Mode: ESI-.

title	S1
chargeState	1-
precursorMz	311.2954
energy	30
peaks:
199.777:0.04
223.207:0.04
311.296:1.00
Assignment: Composition C20H39O2-; not identified further. This scan alone may not settle the call. The spectrum may be mixed. Observed at 469 s.
Ranked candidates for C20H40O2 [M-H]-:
  phytanate, CC(C)CCCC(C)CCCC(C)CCCC(C)CC(=O)O: 21%
  something else: 79%
Annotated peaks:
  223.207 = C15H27O- (loss of C5H12O)
  311.296 = precursor

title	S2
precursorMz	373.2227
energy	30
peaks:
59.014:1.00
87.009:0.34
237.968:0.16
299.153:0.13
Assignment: Best ion formula, uncertain: C19H33O7-. The spectrum may be mixed. Observed at 453 s.
Annotated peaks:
  59.014 = C2H3O2-
  87.009 = C3H3O3-

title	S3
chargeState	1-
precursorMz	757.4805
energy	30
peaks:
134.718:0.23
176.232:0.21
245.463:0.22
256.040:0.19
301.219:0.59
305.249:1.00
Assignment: Best ion formula, uncertain: C44H70O8P-. Observed at 465 s.

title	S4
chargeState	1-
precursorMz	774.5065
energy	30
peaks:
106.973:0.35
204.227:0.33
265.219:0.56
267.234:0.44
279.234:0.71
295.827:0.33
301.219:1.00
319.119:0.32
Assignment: Best ion formula, uncertain: C44H73NO8P-. Observed at 453 s.

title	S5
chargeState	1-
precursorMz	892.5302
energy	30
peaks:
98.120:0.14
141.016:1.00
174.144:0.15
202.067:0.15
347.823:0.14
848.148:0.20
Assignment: Best ion formula, uncertain: C46H80NNaO12P-. Another ion of the same compound would help confirm this. Observed at 451 s.
Annotated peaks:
  141.016 = C4H6NaO4-
  202.067 = C15H8N-

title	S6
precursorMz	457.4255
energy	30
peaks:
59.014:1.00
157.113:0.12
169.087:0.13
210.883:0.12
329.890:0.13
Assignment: Best ion formula, uncertain: C28H57O4-. The spectrum may be mixed. Observed at 459 s.
Annotated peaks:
  59.014 = C2H3O2-

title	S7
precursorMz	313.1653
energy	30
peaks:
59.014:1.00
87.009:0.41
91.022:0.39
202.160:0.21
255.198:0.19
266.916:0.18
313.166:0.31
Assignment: Best ion formula, uncertain: C16H25O6-. This scan alone may not settle the call. The spectrum may be mixed. Observed at 453 s.
Annotated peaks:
  59.014 = C2H3O2-
  87.009 = C3H3O3-
  313.166 = precursor

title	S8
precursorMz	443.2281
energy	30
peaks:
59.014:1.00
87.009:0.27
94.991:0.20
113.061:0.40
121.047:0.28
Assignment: Best ion formula, uncertain: C22H35O9-. Another ion of the same compound would help confirm this. The spectrum may be mixed. Observed at 453 s.
Annotated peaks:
  59.014 = C2H3O2-
  87.009 = C3H3O3-
  113.061 = C6H9O2-

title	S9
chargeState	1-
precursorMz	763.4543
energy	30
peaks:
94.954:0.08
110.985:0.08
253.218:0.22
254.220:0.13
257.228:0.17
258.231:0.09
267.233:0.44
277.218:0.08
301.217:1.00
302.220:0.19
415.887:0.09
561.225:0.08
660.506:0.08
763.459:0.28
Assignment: Best ion formula, uncertain: C42H68O10P-. Observed at 464 s.
Annotated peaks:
  94.954 = O4P-
  110.985 = CH4O4P-
  253.218 = C16H29O2-
  267.233 = C17H31O2-
  277.218 = C18H29O2-
  301.217 = C20H29O2-
  763.459 = precursor

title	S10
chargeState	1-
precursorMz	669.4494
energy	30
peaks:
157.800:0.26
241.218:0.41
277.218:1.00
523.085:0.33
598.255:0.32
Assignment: Likely formula C37H67O8P ([M-H]-, ion C37H66O8P-). Observed at 466 s.

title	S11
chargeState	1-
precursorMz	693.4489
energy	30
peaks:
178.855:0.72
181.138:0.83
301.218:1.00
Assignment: Likely the lipid PA 36:5 (C39H67O8P, [M-H]-). Observed at 443 s.

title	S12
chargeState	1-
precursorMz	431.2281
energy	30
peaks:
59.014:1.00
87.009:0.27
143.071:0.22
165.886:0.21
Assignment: Composition C21H35O9-; not identified further. This scan alone may not settle the call. Observed at 463 s.
Annotated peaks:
  59.014 = C2H3O2-
  87.009 = C3H3O3-
  143.071 = C7H11O3-

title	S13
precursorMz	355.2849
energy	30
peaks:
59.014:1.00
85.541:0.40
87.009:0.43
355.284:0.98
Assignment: Composition C21H39O4-; not identified further. The spectrum may be mixed. Observed at 455 s.
Annotated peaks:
  59.014 = C2H3O2-
  87.009 = C3H3O3-
  355.284 = precursor

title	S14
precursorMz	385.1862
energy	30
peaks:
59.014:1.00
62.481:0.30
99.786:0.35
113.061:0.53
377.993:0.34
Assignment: Composition C19H29O8-; not identified further. The spectrum may be mixed. Observed at 464 s.
Annotated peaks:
  59.014 = C2H3O2-
  113.061 = C6H9O2-

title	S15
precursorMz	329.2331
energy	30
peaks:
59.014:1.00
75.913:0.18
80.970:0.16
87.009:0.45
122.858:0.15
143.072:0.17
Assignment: Best ion formula, uncertain: C18H33O5-. The spectrum may be mixed. Observed at 464 s.
Annotated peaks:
  59.014 = C2H3O2-
  87.009 = C3H3O3-
  143.072 = C7H11O3-

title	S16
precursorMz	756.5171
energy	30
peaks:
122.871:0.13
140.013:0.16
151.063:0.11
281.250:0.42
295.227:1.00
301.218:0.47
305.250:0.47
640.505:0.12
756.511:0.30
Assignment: Likely the lipid PE 36:3;O (C41H76NO9P, [M-H]-). Observed at 462 s.
Annotated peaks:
  151.063 = C8H9NO2-•
  295.227 = C18H31O3-
  756.511 = precursor

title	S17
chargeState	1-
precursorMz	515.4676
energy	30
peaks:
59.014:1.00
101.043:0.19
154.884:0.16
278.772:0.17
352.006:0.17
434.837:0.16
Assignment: Tentative formulas, best first: C31H63O5- (33% of fragment height). The spectrum may be mixed. Observed at 462 s.

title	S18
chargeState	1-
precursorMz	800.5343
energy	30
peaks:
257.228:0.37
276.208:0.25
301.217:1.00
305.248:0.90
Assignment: Best ion formula, uncertain: C43H77NO10P-. Observed at 447 s.

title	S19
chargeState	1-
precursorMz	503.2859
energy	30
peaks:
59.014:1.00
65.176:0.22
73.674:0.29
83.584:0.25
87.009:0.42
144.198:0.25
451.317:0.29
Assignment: Best ion formula, uncertain: C25H43O10-. Another ion of the same compound would help confirm this. The spectrum may be mixed. Observed at 449 s.
Annotated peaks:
  59.014 = C2H3O2-
  87.009 = C3H3O3-

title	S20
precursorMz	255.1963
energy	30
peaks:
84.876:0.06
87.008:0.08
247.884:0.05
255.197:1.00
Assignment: Composition C15H27O3-; not identified further. This scan alone may not settle the call. The spectrum may be mixed. Observed at 463 s.

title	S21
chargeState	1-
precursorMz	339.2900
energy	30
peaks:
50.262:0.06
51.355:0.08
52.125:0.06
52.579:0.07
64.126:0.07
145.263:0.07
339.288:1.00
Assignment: Best ion formula, uncertain: C21H39O3-. This scan alone may not settle the call. The spectrum may be mixed. Observed at 448 s.

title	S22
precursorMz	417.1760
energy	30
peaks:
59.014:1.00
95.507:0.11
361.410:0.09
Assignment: Composition C19H29O10-; not identified further. This scan alone may not settle the call. The spectrum may be mixed. Observed at 453 s.
Annotated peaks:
  59.014 = C2H3O2-

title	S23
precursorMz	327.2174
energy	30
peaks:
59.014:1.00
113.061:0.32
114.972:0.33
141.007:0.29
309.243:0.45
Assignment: Best ion formula, uncertain: C18H31O5-. This scan alone may not settle the call. The spectrum may be mixed. Observed at 458 s.
Annotated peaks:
  59.014 = C2H3O2-
  113.061 = C6H9O2-

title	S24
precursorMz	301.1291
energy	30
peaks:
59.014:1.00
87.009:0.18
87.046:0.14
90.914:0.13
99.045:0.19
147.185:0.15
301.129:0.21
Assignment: Best ion formula, uncertain: C14H21O7-. The spectrum may be mixed. Observed at 445 s.
Annotated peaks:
  59.014 = C2H3O2-
  87.009 = C3H3O3-
  87.046 = C4H7O2-
  99.045 = C5H7O2-
  301.129 = precursor

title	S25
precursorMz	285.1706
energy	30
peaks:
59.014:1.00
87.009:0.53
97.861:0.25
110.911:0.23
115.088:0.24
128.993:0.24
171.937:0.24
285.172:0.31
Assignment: Composition C15H25O5-; not identified further. This scan alone may not settle the call. The spectrum may be mixed. Observed at 473 s.
Annotated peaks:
  59.014 = C2H3O2-
  87.009 = C3H3O3-
  285.172 = precursor

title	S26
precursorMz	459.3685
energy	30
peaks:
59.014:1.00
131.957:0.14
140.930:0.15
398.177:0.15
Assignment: Best ion formula, uncertain: C26H51O6-. The spectrum may be mixed. Observed at 472 s.
Annotated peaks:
  59.014 = C2H3O2-

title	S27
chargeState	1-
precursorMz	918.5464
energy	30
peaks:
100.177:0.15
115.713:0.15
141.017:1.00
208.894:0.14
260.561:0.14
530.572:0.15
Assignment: Best ion formula, uncertain: C50H81NO12P-. Another ion of the same compound would help confirm this. Some main peaks are unassigned, so the spectrum may be mixed. Observed at 459 s.

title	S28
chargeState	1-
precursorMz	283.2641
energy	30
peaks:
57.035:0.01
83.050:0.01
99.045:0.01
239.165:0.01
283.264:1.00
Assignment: Likely formula C18H36O2 ([M-H]-, ion C18H35O2-). Observed at 466 s.
Annotated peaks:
  57.035 = C3H5O-
  83.050 = C5H7O-
  99.045 = C5H7O2-
  283.264 = precursor

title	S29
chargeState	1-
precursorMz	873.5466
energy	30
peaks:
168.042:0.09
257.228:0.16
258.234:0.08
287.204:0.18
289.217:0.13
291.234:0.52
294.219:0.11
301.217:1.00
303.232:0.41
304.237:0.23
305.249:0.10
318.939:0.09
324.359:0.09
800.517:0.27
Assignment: Likely the lipid PC 40:9 (C48H78NO8P, [M+HCOO]-). The selected precursor is its M+1 isotope peak. Observed at 462 s.

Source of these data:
Sample origin: Caenorhabditis elegans
Instrument: Thermo Orbitrap ID-X Tribrid
Material: whole worms (day 1 adults)
Medium: NGM plates with OP50, 51 mM NaCl
Time: day 1 adult
Genotype: wild type
Method: negative mode lipidomics, C18
Sample metadata: sample source: C.Elegans tissue
Study: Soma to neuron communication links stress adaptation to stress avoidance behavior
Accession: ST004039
